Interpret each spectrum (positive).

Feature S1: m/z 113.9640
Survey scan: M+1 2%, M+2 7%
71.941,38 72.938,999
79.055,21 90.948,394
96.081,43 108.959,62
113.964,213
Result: Likely iron adduct ion: FeC2H4NO+. Confidence 0.97. Retention time: 4.8 min. Collision energy 20.

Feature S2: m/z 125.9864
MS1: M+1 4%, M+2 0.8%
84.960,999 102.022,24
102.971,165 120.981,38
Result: Likely calcium adduct ion: CaC3H4NO2+. Confidence 0.65. Retention time: 4.8 min. Collision energy 20.

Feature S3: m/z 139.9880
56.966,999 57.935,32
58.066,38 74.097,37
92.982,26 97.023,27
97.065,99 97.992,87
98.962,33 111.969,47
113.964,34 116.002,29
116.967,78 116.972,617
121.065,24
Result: Reads as inorganic or metal-containing ion. Confidence 0.80. The spectrum may be mixed. Retention time: 4.9 min. Collision energy 20.

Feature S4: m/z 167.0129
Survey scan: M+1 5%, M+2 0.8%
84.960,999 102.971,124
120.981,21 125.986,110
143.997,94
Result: Reads as inorganic or metal-containing ion. Confidence 0.80. Retention time: 4.8 min. Collision energy 20.

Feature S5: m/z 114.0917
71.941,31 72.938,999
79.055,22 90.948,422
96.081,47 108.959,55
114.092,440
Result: Ion formula probably C6H12NO+. Much of the strong signal is not assigned to this ion. The spectrum may be mixed. Retention time: 4.9 min. Collision energy 20.

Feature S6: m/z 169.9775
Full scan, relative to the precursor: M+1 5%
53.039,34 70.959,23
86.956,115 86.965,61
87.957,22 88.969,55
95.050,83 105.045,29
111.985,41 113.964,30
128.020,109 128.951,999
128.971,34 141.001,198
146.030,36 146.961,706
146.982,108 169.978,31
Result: Likely iron adduct ion: FeC4H6N2O2+. Confidence 0.85. Retention time: 4.8 min. Collision energy 20.

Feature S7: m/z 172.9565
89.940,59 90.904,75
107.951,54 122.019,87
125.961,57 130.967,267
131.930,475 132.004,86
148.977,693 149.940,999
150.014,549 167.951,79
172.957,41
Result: Reads as inorganic or metal-containing ion. Confidence 0.80. The spectrum may be mixed. Retention time: 4.9 min. Collision energy 20.

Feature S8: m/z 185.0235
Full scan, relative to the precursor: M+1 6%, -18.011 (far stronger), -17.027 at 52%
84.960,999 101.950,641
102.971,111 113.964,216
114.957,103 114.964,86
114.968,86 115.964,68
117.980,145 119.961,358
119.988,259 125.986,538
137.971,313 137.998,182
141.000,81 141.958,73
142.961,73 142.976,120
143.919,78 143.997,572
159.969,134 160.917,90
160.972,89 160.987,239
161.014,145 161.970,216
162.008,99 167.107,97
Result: Reads as inorganic or metal-containing ion. Confidence 0.80. Retention time: 5.0 min. Collision energy 20.

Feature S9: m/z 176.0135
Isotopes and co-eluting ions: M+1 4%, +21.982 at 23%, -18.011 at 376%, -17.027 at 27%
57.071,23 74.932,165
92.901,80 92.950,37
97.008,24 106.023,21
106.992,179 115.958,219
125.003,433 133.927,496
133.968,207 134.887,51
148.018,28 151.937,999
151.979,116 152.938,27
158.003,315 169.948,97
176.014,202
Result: Reads as inorganic or metal-containing ion. Confidence 0.80. Retention time: 4.8 min. Collision energy 20.

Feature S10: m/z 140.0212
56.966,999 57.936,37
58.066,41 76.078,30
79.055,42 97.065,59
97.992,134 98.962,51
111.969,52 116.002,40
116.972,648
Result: Reads as inorganic or metal-containing ion. Confidence 0.80. The spectrum may be mixed. Retention time: 4.8 min. Collision energy 20.

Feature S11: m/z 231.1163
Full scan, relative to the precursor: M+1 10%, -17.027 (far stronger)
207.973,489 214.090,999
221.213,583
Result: Losses from the precursor: NH3 to 214.090. Ion formula probably C10H19N2O2S+. Retention time: 4.8 min. Collision energy 20.

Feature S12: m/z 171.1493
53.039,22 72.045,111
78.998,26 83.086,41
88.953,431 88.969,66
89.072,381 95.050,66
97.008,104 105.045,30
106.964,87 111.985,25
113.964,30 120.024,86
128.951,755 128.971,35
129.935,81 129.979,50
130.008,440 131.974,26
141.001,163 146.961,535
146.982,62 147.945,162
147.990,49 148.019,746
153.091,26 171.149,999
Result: Fragment formulas: 89.072 C3H9N2O+, 83.086 C6H11+, 72.045 C3H6NO+. Ion formula probably C9H19N2O+. Much of the strong signal is not assigned to this ion. The spectrum may be mixed. Retention time: 4.9 min. Collision energy 20.

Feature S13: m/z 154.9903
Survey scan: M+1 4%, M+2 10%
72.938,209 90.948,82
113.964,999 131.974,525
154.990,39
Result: Reads as inorganic or metal-containing ion. Confidence 0.80. Retention time: 5.0 min. Collision energy 20.

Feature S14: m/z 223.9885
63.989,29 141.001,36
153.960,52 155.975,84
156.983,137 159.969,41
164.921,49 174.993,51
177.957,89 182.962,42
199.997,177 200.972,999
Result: Reads as inorganic or metal-containing ion. Confidence 0.80. Retention time: 4.9 min. Collision energy 20.

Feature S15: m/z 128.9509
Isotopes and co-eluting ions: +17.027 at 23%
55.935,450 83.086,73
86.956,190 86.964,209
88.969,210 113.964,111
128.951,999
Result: Reads as inorganic or metal-containing ion. Confidence 0.80. Retention time: 4.9 min. Collision energy 20.

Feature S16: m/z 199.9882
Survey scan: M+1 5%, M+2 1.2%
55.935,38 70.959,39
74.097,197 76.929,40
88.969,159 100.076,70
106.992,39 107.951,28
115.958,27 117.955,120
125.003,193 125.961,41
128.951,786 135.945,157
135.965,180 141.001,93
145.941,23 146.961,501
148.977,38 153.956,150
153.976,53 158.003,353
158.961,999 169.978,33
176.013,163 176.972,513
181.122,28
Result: Reads as inorganic or metal-containing ion. Confidence 0.80. Retention time: 5.0 min. Collision energy 20.

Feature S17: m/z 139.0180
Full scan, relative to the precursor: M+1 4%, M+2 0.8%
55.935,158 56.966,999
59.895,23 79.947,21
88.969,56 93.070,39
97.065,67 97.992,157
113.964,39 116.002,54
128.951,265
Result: Reads as inorganic or metal-containing ion. Confidence 0.80. Retention time: 4.9 min. Collision energy 20.

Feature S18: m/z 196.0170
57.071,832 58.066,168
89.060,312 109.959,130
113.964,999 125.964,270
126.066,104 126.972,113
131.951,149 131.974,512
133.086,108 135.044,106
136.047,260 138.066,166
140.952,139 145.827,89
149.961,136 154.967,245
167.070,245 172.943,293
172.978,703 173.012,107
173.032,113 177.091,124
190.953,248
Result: Unknown. The spectrum may be mixed. Retention time: 4.8 min. Collision energy 20.

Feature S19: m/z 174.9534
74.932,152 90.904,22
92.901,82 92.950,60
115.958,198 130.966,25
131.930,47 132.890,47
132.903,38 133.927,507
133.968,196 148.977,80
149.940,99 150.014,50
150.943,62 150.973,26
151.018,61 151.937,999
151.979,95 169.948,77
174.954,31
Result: Reads as inorganic or metal-containing ion. Confidence 0.80. Retention time: 4.8 min. Collision energy 20.

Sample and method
Instrument: Thermo Q Exactive HF hybrid Orbitrap
Run type: pooled QC
This injection: material: Phytoplankton
Study: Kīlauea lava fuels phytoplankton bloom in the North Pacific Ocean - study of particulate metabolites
